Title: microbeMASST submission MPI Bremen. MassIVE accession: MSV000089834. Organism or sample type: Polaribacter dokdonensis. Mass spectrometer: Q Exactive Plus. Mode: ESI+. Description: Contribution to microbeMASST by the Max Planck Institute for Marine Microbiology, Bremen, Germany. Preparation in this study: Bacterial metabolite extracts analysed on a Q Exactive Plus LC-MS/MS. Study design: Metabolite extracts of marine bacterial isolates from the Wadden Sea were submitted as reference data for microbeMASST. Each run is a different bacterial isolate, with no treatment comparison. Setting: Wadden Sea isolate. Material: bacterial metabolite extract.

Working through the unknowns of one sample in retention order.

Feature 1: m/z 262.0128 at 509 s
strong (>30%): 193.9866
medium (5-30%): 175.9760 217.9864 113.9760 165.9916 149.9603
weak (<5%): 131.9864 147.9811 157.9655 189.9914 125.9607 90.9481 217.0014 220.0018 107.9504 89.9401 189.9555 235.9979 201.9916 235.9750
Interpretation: Likely inorganic or metal-containing ion.

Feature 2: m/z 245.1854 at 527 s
strong (>30%): 86.0966 [C5H12N+ loss of C7H13NO3]
medium (5-30%): 161.9603 179.9707 135.9447 175.9759 153.9552 157.9653 177.9548 221.9292 221.9800
weak (<5%): 203.9712 132.1018 141.9708 125.9607 159.9814 107.9504 151.9760 118.9425 143.1697 199.1804
Interpretation: Likely formula C12H24N2O3 ([M+H]+, ion C12H25N2O3+).
Ranked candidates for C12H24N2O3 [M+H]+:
- Leucylleucine, CC(C)CC(N)C(=O)NC(CC(C)C)C(=O)O: 18%
- H-Leu-Ile-OH, CCC(C)C(NC(=O)C(N)CC(C)C)C(=O)O: 7%
- none of these: 75%

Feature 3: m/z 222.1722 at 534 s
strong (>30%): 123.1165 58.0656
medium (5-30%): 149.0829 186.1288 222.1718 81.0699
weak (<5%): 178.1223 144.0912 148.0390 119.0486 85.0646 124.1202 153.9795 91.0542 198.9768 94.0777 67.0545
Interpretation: Low-mass fragments fit 58.0656 C3H8N+.
